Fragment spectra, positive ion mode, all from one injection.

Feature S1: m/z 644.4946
111.1173 [46] (C8H15+)
117.0907 [101] (C6H13O2+)
133.0858 [999] (C6H13O3+)
174.2257 [35]
177.1121 [327] (C8H17O4+)
208.1458 [39]
213.2231 [42]
221.1378 [53] (C10H21O5+)
224.7733 [35]
297.2638 [49]
434.5021 [39]
503.3738 [35]
577.4690 [37]
641.1398 [43]
Best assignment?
[M+NH4]+ of C32H66O11; a weak lead is CCCCCCCCCCCCOCCOCCOCCOCCOCCOCCOCCOCCOCCOCCO or something close to it. Likely class: Organooxygen compounds. Retention time: 969 s.
Structure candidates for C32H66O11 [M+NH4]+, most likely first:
0.39 CCCCCCCCCCCCOCCOCCOCCOCCOCCOCCOCCOCCOCCOCCO
0.61 not listed

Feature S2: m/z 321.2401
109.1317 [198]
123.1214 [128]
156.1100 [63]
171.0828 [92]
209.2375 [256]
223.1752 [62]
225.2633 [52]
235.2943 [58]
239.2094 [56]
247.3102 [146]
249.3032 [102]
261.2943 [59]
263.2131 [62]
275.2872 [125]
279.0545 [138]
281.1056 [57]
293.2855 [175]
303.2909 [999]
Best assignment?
Composition C18H34NaO3+; not identified further. This ion alone may not settle the call. Much of the strong signal is not assigned to this ion. Retention time: 976 s.

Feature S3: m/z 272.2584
95.0853 [107] (C7H11+)
109.1010 [67] (C8H13+)
123.1163 [49] (C9H15+)
137.1311 [33]
211.2053 [131] (C14H27O+ (loss of C2H7NO))
244.2634 [89] (C15H34NO+ (loss of CO))
254.2477 [282] (C16H32NO+ (loss of H2O))
255.2317 [909] (C16H31O2+ (loss of NH3))
272.2584 [999] (C16H34NO2+ (precursor))
Which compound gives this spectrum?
Ion C16H34NO2+, likely [M+H]+ of C16H33NO2; structure open. Likely class: Organonitrogen compounds. Retention time: 1017 s.
Structure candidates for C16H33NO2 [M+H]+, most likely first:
0.30 Myristoyl Ethanolamide, CCCCCCCCCCCCCC(=O)NCCO
0.08 N-(3-hydroxypropyl)tridecanamide, CCCCCCCCCCCCC(=O)NCCCO
0.62 not listed

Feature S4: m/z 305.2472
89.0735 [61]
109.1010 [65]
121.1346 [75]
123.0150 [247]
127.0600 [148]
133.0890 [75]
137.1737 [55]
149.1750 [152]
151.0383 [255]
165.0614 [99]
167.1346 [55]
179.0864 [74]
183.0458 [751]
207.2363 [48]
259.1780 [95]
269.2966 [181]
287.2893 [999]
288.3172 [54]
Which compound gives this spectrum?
Composition C20H33O2+; not identified further. This scan alone may not settle the call. Much of the strong signal is not assigned to this ion. Retention time: 923 s.

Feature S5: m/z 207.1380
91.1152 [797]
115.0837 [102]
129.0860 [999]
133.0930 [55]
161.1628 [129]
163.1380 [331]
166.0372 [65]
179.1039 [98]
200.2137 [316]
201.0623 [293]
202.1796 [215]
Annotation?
Composition C13H19O2+; not identified further. This scan alone may not settle the call. Much of the strong signal is not assigned to this ion. Retention time: 881 s.

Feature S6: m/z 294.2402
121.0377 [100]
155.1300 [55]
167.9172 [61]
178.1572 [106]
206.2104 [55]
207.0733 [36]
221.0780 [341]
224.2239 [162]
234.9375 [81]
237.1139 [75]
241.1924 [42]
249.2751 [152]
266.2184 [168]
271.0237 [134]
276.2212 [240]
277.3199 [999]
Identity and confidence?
Composition C16H33NNaO2+; not identified further. This ion alone may not settle the call. Much of the strong signal is not assigned to this ion. Retention time: 1024 s.

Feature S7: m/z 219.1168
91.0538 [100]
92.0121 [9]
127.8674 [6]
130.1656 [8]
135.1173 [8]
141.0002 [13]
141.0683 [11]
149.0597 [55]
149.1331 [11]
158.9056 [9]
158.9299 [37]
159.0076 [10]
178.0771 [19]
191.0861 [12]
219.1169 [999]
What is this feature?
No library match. No confident formula. Losses from the precursor: C2H4 to 191.0861. Retention time: 938 s.

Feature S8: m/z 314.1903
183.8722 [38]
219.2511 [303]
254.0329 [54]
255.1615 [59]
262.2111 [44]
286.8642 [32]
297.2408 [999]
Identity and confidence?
Best ion formula, uncertain: C23H24N+. This ion alone may not settle the call. Much of the strong signal is not assigned to this ion. Retention time: 867 s.

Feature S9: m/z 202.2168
128.9536 [18]
142.1590 [200] (C9H20N+ (loss of C3H8O))
146.1541 [9] (C8H20NO+ (loss of C4H8))
184.2057 [10] (C12H26N+ (loss of H2O))
202.2166 [999] (C12H28NO+ (precursor))
What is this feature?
Ion C12H28NO+, likely [M+H]+ of C12H27NO; structure open. Retention time: 1024 s.

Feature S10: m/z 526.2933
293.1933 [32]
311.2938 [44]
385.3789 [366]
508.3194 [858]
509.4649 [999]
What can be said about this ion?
Best ion formula, uncertain: C30H36N7O2+. This scan alone may not settle the call. Much of the strong signal is not assigned to this ion. Retention time: 973 s.

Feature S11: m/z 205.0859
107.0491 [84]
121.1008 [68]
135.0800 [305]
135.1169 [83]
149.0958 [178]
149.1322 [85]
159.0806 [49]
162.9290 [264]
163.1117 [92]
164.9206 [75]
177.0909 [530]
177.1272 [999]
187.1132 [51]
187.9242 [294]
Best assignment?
Best ion formula, uncertain: C12H13O3+. Retention time: 947 s.

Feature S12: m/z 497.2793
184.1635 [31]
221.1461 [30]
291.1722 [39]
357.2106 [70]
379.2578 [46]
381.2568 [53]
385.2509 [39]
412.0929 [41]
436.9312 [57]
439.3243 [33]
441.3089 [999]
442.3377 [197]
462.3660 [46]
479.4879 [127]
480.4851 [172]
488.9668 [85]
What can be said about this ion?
Best ion formula, uncertain: C28H43NaO4P+. This ion alone may not settle the call. Much of the strong signal is not assigned to this ion. Retention time: 929 s.

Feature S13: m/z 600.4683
117.0913 [76] (C6H13O2+)
133.0858 [999] (C6H13O3+)
140.1425 [42]
177.1117 [286] (C8H17O4+)
257.2480 [46] (C16H33O2+)
460.4120 [74]
487.4246 [80]
552.6847 [32]
What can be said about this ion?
[M+NH4]+ of C30H62O10; probably Polidocanol, CCCCCCCCCCCCOCCOCCOCCOCCOCCOCCOCCOCCOCCO or a near isomer. Likely class: Organooxygen compounds. Retention time: 979 s.
Structure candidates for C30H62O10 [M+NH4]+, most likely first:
0.88 Polidocanol, CCCCCCCCCCCCOCCOCCOCCOCCOCCOCCOCCOCCOCCO
0.12 not listed

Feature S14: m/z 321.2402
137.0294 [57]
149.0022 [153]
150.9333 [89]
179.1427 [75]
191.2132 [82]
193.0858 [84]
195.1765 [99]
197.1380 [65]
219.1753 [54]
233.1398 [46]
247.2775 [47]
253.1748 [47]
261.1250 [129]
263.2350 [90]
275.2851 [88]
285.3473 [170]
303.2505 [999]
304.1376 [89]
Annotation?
Composition C18H34NaO3+; not identified further. This ion alone may not settle the call. Much of the strong signal is not assigned to this ion. Retention time: 916 s.

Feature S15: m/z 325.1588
91.0538 [999] (C7H7+)
99.0916 [357]
105.0333 [733] (C7H5O+)
105.0695 [453] (C8H9+)
109.0999 [148]
123.1168 [220]
128.9530 [246]
140.1430 [206]
149.0594 [197]
193.1015 [184] (C15H13+)
205.1008 [688] (C16H13+)
229.1010 [715] (C18H13+ (loss of C6H8O))
233.0972 [297]
234.1051 [188]
247.1125 [384]
269.1304 [272]
307.1473 [824] (C24H19+ (loss of H2O))
307.2628 [463]
Best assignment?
Best ion formula, uncertain: C24H21O+. Retention time: 869 s.

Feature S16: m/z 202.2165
128.9534 [17]
142.1589 [191] (C9H20N+ (loss of C3H8O))
184.2048 [12] (C12H26N+ (loss of H2O))
202.2165 [999] (C12H28NO+ (precursor))
Best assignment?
Ion C12H28NO+, likely [M+H]+ of C12H27NO; structure open. Retention time: 956 s.

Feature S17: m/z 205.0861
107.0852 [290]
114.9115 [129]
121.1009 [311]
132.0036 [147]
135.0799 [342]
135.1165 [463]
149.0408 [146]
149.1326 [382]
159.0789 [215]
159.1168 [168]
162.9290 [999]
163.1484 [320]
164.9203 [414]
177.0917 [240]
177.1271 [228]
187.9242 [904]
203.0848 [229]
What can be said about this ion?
Best ion formula, uncertain: C12H13O3+. The call may need more than this one scan. Retention time: 1014 s.

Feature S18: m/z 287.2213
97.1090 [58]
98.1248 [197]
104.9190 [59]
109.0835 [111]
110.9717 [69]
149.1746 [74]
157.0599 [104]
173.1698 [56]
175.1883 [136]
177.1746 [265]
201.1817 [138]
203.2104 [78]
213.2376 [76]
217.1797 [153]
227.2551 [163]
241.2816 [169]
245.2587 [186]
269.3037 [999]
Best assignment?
Best ion formula, uncertain: C16H31O4+. Much of the strong signal is not assigned to this ion. Retention time: 1029 s.

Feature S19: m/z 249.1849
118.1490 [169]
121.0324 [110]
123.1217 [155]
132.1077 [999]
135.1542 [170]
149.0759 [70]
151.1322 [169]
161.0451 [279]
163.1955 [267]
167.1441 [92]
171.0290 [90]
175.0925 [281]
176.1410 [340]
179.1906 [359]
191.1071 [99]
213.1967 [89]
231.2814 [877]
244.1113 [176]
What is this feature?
Composition C16H25O2+; not identified further. This scan alone may not settle the call. Much of the strong signal is not assigned to this ion. Retention time: 876 s.

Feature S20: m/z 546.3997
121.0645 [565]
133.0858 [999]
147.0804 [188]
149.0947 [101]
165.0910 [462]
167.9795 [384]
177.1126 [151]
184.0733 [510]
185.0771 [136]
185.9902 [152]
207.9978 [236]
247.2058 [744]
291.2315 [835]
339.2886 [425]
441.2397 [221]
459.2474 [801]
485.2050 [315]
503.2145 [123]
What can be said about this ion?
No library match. No confident formula. By mass alone: 165.0910 C10H13O2+, 133.0858 C6H13O3+, 121.0645 C8H9O+. Retention time: 931 s.

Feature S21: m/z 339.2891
95.0851 [99] (C7H11+)
97.1007 [66] (C7H13+)
109.1010 [217] (C8H13+)
123.1170 [140] (C9H15+)
149.0596 [113]
149.1324 [100] (C11H17+)
151.1482 [252] (C11H19+)
163.1479 [74] (C12H19+)
179.1434 [62] (C12H19O+)
189.0909 [128]
191.1795 [95] (C14H23+)
217.1223 [999]
219.1173 [113]
275.2729 [60] (C20H35+ (loss of CH2O2 + H2O))
285.2577 [65] (C21H33+ (loss of 3 H2O))
303.2676 [196] (C21H35O+ (loss of 2 H2O))
321.2786 [881] (C21H37O2+ (loss of H2O))
339.2890 [451] (C21H39O3+ (precursor))
Best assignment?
Composition C21H39O3+; not identified further. Retention time: 887 s.

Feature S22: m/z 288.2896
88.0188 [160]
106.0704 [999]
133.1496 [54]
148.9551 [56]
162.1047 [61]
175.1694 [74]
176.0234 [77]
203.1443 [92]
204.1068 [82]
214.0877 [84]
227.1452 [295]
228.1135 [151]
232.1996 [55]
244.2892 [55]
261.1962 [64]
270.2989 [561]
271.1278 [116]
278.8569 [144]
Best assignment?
Best ion formula, uncertain: C17H38NO2+. Much of the strong signal is not assigned to this ion. Retention time: 925 s.

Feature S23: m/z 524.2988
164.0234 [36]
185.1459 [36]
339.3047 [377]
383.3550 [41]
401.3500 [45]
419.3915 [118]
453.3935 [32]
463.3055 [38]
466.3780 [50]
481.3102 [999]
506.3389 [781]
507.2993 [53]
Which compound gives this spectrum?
Composition C24H47NO9P+; not identified further. This scan alone may not settle the call. Much of the strong signal is not assigned to this ion. Retention time: 943 s.

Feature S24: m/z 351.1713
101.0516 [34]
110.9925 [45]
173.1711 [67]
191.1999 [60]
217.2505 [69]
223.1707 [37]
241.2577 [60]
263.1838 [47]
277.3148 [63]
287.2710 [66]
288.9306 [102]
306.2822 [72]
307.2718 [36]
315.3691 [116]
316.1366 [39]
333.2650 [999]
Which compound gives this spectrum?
Best ion formula, uncertain: C24H24NaO+. This ion alone may not settle the call. Much of the strong signal is not assigned to this ion. Retention time: 960 s.

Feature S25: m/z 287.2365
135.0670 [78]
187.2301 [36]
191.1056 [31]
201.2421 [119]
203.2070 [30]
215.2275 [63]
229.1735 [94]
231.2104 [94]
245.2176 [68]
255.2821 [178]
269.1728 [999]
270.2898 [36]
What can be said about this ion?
Best ion formula, uncertain: C20H31O+. This scan alone may not settle the call. Much of the strong signal is not assigned to this ion. Retention time: 950 s.

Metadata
Organism or sample type: Homo sapiens
MS platform: LTQ Orbitrap Velos
Sample: treatment: mock infection (no virus); method: lipidomics LC-MS/MS, positive mode, HSS T3, LTQ Orbitrap Velos; time: 12 h; material: primary lung fibroblasts
Project: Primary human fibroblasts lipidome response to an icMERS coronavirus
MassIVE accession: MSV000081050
